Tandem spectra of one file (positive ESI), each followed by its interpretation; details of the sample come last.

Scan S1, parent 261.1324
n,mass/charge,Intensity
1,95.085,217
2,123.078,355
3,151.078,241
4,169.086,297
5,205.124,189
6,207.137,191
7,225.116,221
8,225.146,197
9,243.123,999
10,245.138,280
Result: Best ion formula, uncertain: C12H21O6+. A better scan would help confirm this. Elutes at 149 s.

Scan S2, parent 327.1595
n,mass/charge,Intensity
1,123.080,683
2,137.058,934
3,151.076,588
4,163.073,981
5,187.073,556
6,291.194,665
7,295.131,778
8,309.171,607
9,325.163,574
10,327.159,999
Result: Ion C20H23O4+, likely [M+H]+ of C20H22O4; structure open. Much of the strong signal is not assigned to this ion. Elutes at 180 s.

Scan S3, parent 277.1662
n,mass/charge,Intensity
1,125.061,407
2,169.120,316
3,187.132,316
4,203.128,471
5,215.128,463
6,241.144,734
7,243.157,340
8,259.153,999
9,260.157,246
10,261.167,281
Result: Formula candidates: C13H25O6+ (38% of fragment height). Top candidate: [M+H]+ of C13H24O6. Assuming C13H25O6+: fragment formulas: 259.153 C13H23O5+, 241.144 C13H21O4+, 215.128 C11H19O4+, 203.128 C10H19O4+, 187.132 C10H19O3+. Losses from the precursor: 2 H2O to 241.144. Elutes at 206 s.

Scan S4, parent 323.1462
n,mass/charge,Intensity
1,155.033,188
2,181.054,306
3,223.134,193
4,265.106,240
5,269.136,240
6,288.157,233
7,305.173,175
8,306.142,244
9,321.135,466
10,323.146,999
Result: No annotation. Elutes at 172 s.

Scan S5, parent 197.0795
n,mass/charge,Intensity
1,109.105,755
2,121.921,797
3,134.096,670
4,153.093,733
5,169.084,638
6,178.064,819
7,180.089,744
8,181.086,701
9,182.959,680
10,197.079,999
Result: Losses from the precursor: CO to 169.084. Fragments with one fitting formula: 134.096 C9H12N+. Elutes at 73 s.

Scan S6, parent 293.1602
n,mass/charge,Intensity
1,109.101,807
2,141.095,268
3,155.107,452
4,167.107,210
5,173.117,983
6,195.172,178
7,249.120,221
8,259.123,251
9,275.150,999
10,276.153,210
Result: Best ion formula, uncertain: C13H25O7+. Much of the strong signal is not assigned to this ion. Elutes at 171 s.

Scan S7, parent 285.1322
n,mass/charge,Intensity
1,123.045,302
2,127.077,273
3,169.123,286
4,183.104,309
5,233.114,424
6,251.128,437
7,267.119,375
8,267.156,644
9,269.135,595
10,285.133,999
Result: Best ion formula, uncertain: C12H22NaO6+. A better scan would help confirm this. Much of the strong signal is not assigned to this ion. Elutes at 179 s.

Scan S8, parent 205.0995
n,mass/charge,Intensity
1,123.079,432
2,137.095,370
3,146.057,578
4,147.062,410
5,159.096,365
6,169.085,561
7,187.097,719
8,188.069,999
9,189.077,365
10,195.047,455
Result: No annotation. Elutes at 64 s.

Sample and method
Organism: Homo sapiens
MS platform: maXis
Preparation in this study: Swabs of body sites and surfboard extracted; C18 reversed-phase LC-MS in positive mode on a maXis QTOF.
This injection: material: skin swab: Chest; method: C18 reversed phase, positive mode, maXis
Data set: Surferbiome Ireland
MassIVE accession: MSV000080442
